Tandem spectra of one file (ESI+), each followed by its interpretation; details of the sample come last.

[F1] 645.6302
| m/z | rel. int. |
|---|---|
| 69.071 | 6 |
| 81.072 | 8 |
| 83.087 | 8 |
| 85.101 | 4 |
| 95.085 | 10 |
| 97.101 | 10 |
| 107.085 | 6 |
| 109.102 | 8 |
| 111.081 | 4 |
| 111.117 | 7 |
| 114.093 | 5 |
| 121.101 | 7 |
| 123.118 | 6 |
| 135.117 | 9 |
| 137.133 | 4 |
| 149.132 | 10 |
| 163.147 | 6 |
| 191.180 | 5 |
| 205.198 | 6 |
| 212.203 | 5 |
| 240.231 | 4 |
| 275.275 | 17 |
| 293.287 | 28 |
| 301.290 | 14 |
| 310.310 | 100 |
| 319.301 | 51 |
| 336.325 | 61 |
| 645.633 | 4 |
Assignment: [M+H]+ of C42H80N2O2; a weak lead is N-[6-[[(Z)-octadec-9-enoyl]amino]hexyl]octadec-9-enamide, CCCCCCCCC=CCCCCCCCC(=O)NCCCCCCNC(=O)CCCCCCCC=CCCCCCCCC or something close to it. A better scan would help confirm this. (p = 0.68). Elutes at 9.4 min.
Fragment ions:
  69.071 = C5H9+
  81.072 = C6H9+
  83.087 = C6H11+
  95.085 = C7H11+
  97.101 = C7H13+
  107.085 = C8H11+
  109.102 = C8H13+
  111.081 = C7H11O+
  111.117 = C8H15+
  114.093 = C6H12NO+
  121.101 = C9H13+
  123.118 = C9H15+
  135.117 = C10H15+
  149.132 = C11H17+
  163.147 = C12H19+
  191.180 = C14H23+
  212.203 = C13H26NO+
  275.275 = C20H35+
  293.287 = C20H37O+
  301.290 = C22H37+
  310.310 = C20H40NO+
  319.301 = C22H39O+
  336.325 = C22H42NO+
  645.633 = precursor
Chance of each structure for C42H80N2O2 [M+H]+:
  N-[6-[[(Z)-octadec-9-enoyl]amino]hexyl]octadec-9-enamide, CCCCCCCCC=CCCCCCCCC(=O)NCCCCCCNC(=O)CCCCCCCC=CCCCCCCCC: 0.68
  something else: 0.32

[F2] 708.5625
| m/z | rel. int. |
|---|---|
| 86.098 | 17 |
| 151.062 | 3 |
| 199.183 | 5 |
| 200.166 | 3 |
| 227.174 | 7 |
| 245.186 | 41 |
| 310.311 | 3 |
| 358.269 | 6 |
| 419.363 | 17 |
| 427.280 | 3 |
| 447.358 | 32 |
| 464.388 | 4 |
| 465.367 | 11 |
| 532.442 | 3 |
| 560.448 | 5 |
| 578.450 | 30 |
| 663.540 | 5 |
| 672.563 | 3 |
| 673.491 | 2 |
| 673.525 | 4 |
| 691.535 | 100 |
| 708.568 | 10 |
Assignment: Tentative formulas, best first: C44H74N3O4+ (96% of fragment height). Losses from the precursor: NH3 to 691.535. Low-mass fragments fit 86.098 C5H12N+. Commonly read as 86.098 (leucine or isoleucine immonium), though other structures fit. Elutes at 9.5 min.

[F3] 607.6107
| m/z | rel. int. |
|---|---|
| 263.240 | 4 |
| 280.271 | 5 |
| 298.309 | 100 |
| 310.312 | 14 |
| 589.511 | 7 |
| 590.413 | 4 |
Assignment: Tentative formulas, best first: C39H79N2O2+ (65% of fragment height). Elutes at 9.4 min.

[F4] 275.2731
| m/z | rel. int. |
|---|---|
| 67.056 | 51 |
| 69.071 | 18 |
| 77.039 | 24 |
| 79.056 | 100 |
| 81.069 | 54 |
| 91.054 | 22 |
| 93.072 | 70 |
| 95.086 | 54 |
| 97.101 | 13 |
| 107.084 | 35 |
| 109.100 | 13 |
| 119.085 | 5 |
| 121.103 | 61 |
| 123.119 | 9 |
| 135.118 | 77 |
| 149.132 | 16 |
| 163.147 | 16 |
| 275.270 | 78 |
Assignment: Low-mass fragments fit 135.118 C10H15+, 121.103 C9H13+, 97.101 C7H13+, 77.039 C6H5+, 69.071 C5H9+, 67.056 C5H7+. Elutes at 9.4 min.

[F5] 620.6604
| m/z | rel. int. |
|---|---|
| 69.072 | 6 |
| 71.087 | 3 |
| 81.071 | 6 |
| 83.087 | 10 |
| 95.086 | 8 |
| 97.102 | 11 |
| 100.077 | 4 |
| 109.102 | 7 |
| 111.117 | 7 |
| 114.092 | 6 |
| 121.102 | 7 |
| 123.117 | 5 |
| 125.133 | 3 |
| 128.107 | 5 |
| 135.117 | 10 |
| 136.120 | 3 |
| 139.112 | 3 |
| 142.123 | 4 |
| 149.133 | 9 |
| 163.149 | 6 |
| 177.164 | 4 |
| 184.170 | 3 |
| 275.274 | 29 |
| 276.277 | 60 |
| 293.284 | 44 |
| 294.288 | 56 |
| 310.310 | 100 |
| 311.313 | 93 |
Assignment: Low-mass fragments fit 123.117 C9H15+, 121.102 C9H13+, 111.117 C8H15+, 109.102 C8H13+, 97.102 C7H13+, 95.086 C7H11+, 83.087 C6H11+, 81.071 C6H9+. Elutes at 9.4 min.

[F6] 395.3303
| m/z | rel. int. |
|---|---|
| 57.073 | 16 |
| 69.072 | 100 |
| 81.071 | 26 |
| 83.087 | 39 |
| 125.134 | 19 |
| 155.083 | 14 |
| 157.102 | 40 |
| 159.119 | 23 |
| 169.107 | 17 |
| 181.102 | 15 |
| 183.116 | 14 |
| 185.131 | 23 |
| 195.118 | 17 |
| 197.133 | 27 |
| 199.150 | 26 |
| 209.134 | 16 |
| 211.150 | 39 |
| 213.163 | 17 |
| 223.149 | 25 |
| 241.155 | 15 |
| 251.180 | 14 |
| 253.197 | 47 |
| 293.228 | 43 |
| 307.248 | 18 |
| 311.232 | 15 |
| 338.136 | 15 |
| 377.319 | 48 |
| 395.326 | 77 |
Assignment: C28H43O+; most likely C28H42O as [M+H]+. No structure assigned. (p = 0.73). Elutes at 9.5 min.
Fragment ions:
  81.071 = C6H9+
  125.134 = C9H17+
  157.102 = C12H13+
  159.119 = C12H15+
  181.102 = C14H13+
  183.116 = C14H15+
  195.118 = C15H15+
  197.133 = C15H17+ (C13H26O lost)
  199.150 = C15H19+ (C13H24O lost)
  209.134 = C16H17+ (C12H26O lost)
  211.150 = C16H19+ (C12H24O lost)
  213.163 = C16H21+ (C12H22O lost)
  223.149 = C17H19+ (C11H24O lost)
  251.180 = C19H23+ (C9H20O lost)
  253.197 = C19H25+ (C9H18O lost)
  293.228 = C22H29+ (C6H14O lost)
  377.319 = C28H41+ (H2O lost)
Chance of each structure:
  CC(C)C(C)C=CC(C)C1CC=C2C3=C(CCC21C)C1(C)CCC(O)CC1=CC3 as [M+H]+: 0.34
  Cerevisterol, CC(C)C(C)C=CC(C)C1CCC2C3=CC(O)C4(O)CC(O)CCC4(C)C3CCC21C as [M+H-2H2O]+: 0.14
  something else: 0.52

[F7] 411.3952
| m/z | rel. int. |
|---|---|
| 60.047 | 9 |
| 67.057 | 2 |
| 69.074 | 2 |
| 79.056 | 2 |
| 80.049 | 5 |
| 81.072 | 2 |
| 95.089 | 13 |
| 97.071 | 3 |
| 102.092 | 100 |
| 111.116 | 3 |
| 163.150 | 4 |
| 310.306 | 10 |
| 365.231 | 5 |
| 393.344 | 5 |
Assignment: Tentative composition C25H51N2O2+. A better scan would help confirm this. (p = 0.89). Elutes at 9.4 min.
Fragment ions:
  80.049 = C5H6N+
  102.092 = C5H12NO+
  163.150 = C12H19+

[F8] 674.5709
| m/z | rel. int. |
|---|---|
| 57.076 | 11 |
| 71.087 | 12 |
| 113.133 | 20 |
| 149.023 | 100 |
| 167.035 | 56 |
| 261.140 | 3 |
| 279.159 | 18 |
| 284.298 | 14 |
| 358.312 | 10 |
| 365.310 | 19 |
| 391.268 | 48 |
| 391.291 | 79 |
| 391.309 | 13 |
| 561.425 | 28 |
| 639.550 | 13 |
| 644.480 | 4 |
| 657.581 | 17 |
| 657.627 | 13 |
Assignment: Low-mass fragments fit 113.133 C8H17+, 71.087 C5H11+. Elutes at 9.4 min.

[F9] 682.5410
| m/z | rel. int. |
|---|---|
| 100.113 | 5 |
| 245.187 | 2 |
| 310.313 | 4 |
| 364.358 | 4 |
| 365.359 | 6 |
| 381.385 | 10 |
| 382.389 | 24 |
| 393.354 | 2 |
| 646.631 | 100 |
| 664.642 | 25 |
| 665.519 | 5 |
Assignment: Tentative composition C37H72N5O6+. This ion alone may not settle the call. Much of the strong signal is not assigned to this ion. Elutes at 9.4 min.

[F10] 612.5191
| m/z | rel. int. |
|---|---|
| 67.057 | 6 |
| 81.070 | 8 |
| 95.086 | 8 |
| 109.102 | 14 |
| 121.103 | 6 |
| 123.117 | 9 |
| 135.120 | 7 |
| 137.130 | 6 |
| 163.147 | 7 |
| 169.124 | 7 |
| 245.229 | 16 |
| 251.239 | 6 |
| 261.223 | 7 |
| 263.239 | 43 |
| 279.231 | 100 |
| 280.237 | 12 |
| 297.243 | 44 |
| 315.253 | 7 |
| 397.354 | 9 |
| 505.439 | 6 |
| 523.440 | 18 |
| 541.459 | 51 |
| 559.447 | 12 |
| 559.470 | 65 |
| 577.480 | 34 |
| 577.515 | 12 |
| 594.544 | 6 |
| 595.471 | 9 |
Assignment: C36H70NO6+; most likely C36H66O6 as [M+NH4]+. No structure assigned. (p = 0.89). Elutes at 9.4 min.
Fragment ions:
  81.070 = C6H9+
  95.086 = C7H11+
  109.102 = C8H13+
  121.103 = C9H13+
  123.117 = C9H15+
  163.147 = C12H19+
  169.124 = C10H17O2+
  245.229 = C18H29+
  251.239 = C17H31O+
  261.223 = C18H29O+
  263.239 = C18H31O+
  279.231 = C18H31O2+
  297.243 = C18H33O3+
  315.253 = C18H35O4+
  541.459 = C36H61O3+ (H9NO3 lost)
  559.470 = C36H63O4+ (2 H2O + NH3 lost)
  577.480 = C36H65O5+ (H2O + NH3 lost)

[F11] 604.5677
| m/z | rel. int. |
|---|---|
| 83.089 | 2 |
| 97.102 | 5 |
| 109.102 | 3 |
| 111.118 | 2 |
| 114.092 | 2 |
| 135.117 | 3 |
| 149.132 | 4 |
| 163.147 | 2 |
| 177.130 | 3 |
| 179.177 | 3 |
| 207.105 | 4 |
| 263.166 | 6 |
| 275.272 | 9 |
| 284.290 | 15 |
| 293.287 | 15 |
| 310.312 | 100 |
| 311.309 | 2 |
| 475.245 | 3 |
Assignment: Tentative formulas, best first: C39H74NO3+ (69% of fragment height). If C39H74NO3+: fragment formulas: 310.312 C20H40NO+, 293.287 C20H37O+, 275.272 C20H35+, 263.166 C16H23O3+, 97.102 C7H13+. Elutes at 9.4 min.

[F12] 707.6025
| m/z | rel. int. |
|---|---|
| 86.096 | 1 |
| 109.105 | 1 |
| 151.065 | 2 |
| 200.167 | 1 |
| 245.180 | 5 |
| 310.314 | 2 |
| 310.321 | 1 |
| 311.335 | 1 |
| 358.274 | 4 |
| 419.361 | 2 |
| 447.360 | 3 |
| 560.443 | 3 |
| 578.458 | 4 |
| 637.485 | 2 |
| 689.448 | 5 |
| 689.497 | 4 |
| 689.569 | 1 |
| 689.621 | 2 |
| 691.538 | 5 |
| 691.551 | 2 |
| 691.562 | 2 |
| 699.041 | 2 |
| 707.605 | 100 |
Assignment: Tentative composition C44H80N2NaO3+. This ion alone may not settle the call. Elutes at 9.5 min.

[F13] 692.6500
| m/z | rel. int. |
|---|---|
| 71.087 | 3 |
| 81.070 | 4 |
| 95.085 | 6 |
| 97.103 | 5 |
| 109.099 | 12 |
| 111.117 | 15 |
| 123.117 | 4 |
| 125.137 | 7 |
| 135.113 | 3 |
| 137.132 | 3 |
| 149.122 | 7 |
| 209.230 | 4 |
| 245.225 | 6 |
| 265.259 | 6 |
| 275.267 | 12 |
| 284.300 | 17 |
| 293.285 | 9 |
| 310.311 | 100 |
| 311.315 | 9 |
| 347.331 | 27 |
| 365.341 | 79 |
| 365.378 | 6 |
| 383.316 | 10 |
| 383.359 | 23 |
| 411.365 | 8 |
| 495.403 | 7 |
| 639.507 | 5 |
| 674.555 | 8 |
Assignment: Tentative composition C44H86NO4+. This ion alone may not settle the call. (p = 0.61). Elutes at 9.4 min.
Fragment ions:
  81.070 = C6H9+
  95.085 = C7H11+
  97.103 = C7H13+
  111.117 = C8H15+
  123.117 = C9H15+
  245.225 = C18H29+
  293.285 = C20H37O+
  310.311 = C20H40NO+
  347.331 = C24H43O+
  365.341 = C24H45O2+
  365.378 = C25H49O+
  383.316 = C23H43O4+

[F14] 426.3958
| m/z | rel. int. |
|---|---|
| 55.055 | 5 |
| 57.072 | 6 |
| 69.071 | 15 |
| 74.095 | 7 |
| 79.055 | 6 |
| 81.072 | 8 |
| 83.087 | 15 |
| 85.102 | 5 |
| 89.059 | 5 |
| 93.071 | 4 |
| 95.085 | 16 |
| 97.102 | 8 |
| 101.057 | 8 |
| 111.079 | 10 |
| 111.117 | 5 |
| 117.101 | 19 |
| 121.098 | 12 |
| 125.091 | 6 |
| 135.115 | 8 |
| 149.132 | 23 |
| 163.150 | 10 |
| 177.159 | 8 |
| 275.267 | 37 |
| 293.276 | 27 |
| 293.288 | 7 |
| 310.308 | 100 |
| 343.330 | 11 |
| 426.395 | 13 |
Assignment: Low-mass fragments fit 117.101 C5H13N2O+, 111.117 C8H15+, 97.102 C7H13+, 89.059 C4H9O2+, 83.087 C6H11+, 79.055 C6H7+, 74.095 C4H12N+, 69.071 C5H9+, 57.072 C4H9+. Elutes at 9.5 min.

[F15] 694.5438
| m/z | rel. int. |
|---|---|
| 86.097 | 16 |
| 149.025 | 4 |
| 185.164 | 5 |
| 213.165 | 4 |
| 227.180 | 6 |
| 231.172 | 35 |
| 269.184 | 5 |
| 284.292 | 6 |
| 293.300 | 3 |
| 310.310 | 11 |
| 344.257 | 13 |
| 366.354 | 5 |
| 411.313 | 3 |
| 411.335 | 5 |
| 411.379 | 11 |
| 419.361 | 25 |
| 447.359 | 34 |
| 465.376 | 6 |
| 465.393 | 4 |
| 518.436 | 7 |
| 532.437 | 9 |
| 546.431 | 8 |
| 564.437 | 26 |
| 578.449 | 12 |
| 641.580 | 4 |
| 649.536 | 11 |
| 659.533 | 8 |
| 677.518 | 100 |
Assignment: Losses from the precursor: NH3 to 677.518. Low-mass fragments fit 86.097 C5H12N+. Commonly read as 86.097 (leucine or isoleucine immonium), though other structures fit. Elutes at 9.4 min.

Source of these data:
Source given for the study: unidentified soil organisms
Acquired on: TripleTOF 5600
Method: positive mode, TripleTOF 5600
Material: soil
Project: Nitrogen deposition soil samples
